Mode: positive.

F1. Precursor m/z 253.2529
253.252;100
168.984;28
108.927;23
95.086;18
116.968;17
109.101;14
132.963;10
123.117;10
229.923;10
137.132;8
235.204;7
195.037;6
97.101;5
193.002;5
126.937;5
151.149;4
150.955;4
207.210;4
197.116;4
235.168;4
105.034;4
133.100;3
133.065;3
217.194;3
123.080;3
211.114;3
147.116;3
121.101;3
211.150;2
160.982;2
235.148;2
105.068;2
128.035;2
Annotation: Low-mass fragments fit 151.149 C11H19+, 137.132 C10H17+, 123.117 C9H15+, 109.101 C8H13+, 97.101 C7H13+, 95.086 C7H11+. Formula: undetermined. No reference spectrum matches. Retention 16.6 min.

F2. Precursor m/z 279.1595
149.023;100 <C8H5O3+ (C8H18O lost)>
261.221;31
109.101;24 <C8H13+ (C8H10O4 lost)>
262.225;16
220.917;15
238.929;14
123.116;14 <C9H15+ (C7H8O4 lost)>
95.086;13 <C7H11+ (C9H12O4 lost)>
243.209;12
121.101;11 <C9H13+ (C7H10O4 lost)>
135.116;10 <C10H15+ (C6H8O4 lost)>
223.053;9
244.215;9
215.977;9
167.108;7
127.843;7
147.116;7 <C11H15+ (C5H8O4 lost)>
260.764;7
113.908;6
99.900;6
131.087;6
140.099;5
Annotation: [M+H]+ of C16H22O4; a weak lead is Dibutyl phthalate, CCCCOC(=O)c1ccccc1C(=O)OCCCC or something close to it. (p = 0.55). Retention 16.6 min.
Possible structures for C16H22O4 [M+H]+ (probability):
  Dibutyl phthalate, CCCCOC(=O)c1ccccc1C(=O)OCCCC, p=0.09
  Diisobutyl phthalate, CC(C)COC(=O)c1ccccc1C(=O)OCC(C)C, p=0.03
  something else, p=0.88

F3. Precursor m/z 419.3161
149.023;100 <C8H5O3+>
360.838;40
105.033;14 <C7H5O+>
117.070;10 <C9H9+>
109.101;8 <C8H13+>
202.103;8
140.904;7
277.013;7
252.061;6
Annotation: Ion C26H43O4+, likely [M+H]+ of C26H42O4; structure open. (p = 0.84). Retention 16.8 min.
Possible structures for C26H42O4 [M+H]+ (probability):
  Diisononyl phthalate, CC(C)CCCCCCOC(=O)c1ccccc1C(=O)OCCCCCCC(C)C, p=0.30
  Octyl decyl phthalate, CCCCCCCCCCOC(=O)c1ccccc1C(=O)OCCCCCCCC, p=0.04
  something else, p=0.66

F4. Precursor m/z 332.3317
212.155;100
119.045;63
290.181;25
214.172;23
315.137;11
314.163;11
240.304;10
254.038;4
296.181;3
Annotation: The ion is C23H42N+. This scan alone may not settle the call. Retention 16.9 min.

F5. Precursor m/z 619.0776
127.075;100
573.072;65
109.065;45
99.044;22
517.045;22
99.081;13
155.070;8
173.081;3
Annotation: Precursor loses CH2O2 to 573.072. Formula candidates: C23H23O20+, score 0.84; C23H28BrN2O13+, score 0.10. If right, neutral C23H22O20, [M+H]+. Assuming C23H23O20+: main product ions: 573.072 C22H21O18+, 517.045 C19H17O17+, 155.070 C8H11O3+, 127.075 C7H11O2+, 109.065 C7H9O+, 99.081 C6H11O+, 99.044 C5H7O2+. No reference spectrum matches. Retention 16.9 min.

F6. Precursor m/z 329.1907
209.096;100 <C15H13O+ (C9H12 lost)>
131.086;97 <C10H11+ (C14H14O lost)>
105.070;66 <C8H9+>
98.984;47
101.060;9
105.034;7 <C7H5O+>
268.263;7
187.112;7 <C13H15O+ (C11H10 lost)>
95.086;6 <C7H11+>
174.992;6
91.055;5 <C7H7+>
109.101;4
211.206;3
129.070;3
117.070;3
131.050;3
176.989;3
111.045;3
203.047;3
207.117;2
193.102;2
269.190;2
123.117;2
203.071;2
229.216;2
Annotation: Best ion formula, uncertain: C24H25O+. (p = 0.71). Retention 17.0 min.
Possible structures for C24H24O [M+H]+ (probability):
  CC(CC(CC(=O)c1ccccc1)c1ccccc1)c1ccccc1 (in silico), p=0.15
  something else, p=0.85

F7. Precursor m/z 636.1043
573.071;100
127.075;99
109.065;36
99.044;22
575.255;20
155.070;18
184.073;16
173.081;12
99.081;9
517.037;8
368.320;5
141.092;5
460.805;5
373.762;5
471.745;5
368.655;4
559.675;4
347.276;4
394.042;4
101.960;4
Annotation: Formula candidates: C23H26NO20+, score 0.66. Assuming C23H26NO20+: assigned ions: 573.071 C22H21O18+, 173.081 C8H13O4+, 155.070 C8H11O3+, 141.092 C8H13O2+, 127.075 C7H11O2+, 109.065 C7H9O+, 99.081 C6H11O+, 99.044 C5H7O2+. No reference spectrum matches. Retention 17.1 min.

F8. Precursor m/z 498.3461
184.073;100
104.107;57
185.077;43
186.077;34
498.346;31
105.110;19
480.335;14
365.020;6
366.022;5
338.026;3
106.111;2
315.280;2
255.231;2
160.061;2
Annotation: Precursor loses H2O to 480.335. Low-mass fragments fit 104.107 C5H14NO+. Often a marker: 104.107 (choline); isomers are possible. Formula: undetermined. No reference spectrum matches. Retention 17.4 min.

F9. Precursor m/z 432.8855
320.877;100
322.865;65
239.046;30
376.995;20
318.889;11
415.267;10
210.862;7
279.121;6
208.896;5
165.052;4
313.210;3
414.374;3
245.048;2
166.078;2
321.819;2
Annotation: Reads as inorganic or metal-containing ion. This scan alone may not settle the call. (p = 0.78). Retention 17.6 min.

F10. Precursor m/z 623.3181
341.305;100 <C21H41O3+>
283.019;83 <C6H13NaO9P+>
443.253;48 <C21H41NaO6P+ (C6H12O6 lost)>
265.008;44 <C6H11NaO8P+>
461.263;26 <C21H43NaO7P+ (C6H10O5 lost)>
184.073;26 <C9H12O4+•>
623.316;21 <precursor>
176.992;18 <C3H7NaO5P+>
203.052;16 <C6H12NaO6+>
104.107;8
195.003;7 <C3H9NaO6P+>
357.057;7 <C9H19NaO11P+>
381.299;6
485.380;6
120.966;5
95.085;5 <C7H11+>
185.077;4
133.064;3
128.954;3
605.309;3
273.180;2
477.322;2
Annotation: Tentatively the lipid LPI 18:0 (C27H53O12P, [M+Na]+). (p = 0.52). Retention 17.7 min.

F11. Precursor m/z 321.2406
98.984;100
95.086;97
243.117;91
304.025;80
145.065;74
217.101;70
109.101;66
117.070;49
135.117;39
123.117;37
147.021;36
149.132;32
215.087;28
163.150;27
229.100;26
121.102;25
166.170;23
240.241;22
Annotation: Low-mass fragments fit 149.132 C11H17+, 123.117 C9H15+, 121.102 C9H13+, 117.070 C9H9+, 109.101 C8H13+, 95.086 C7H11+. Formula: undetermined. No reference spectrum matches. Retention 17.8 min.

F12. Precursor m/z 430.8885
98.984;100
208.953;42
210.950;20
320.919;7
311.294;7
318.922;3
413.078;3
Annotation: Reads as inorganic or metal-containing ion. (p = 0.80). Retention 18.1 min.

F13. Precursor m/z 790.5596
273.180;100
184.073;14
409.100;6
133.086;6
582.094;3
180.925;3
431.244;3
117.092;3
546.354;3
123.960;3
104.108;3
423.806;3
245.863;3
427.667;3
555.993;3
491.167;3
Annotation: Best ion formula, uncertain: C42H81NO10P+. Some main peaks are unassigned, so the spectrum may be mixed. Retention 18.2 min.

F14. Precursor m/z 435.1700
229.002;100 <C5H11O6P2+>
183.042;93
224.979;54
98.984;50 <H4O4P+>
165.031;47 <C5H10O4P+>
117.010;25
147.021;11 <C5H8O3P+>
210.950;5
135.020;5 <C4H8O3P+>
159.021;5 <C6H8O3P+>
435.172;4 <precursor>
215.083;4
379.107;3
223.979;3
208.984;2
198.992;2
Annotation: Ion C19H33O7P2+, likely [M+H]+ of C19H32O7P2; structure open. (p = 0.79). Retention 18.2 min.
Possible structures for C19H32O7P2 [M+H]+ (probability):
  CC(C)(C)c1ccc(OP2OCC(CO)(COP(O)O)CO2)c(C(C)(C)C)c1 (in silico), p=0.18
  something else, p=0.82

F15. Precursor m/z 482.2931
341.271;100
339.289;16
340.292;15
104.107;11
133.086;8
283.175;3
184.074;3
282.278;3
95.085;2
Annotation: Low-mass fragments fit 133.086 C6H13O3+, 104.107 C5H14NO+. Formula: undetermined. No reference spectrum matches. Retention 18.2 min.

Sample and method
Species: Homo sapiens
Acquired on: LTQ Orbitrap Velos
Strain: Calu-3
Method: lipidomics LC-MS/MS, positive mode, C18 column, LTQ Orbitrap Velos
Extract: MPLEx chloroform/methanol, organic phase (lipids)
Treatment: mock infection
Time: 0 h
Material: cultured lung cells, lipid extract
Data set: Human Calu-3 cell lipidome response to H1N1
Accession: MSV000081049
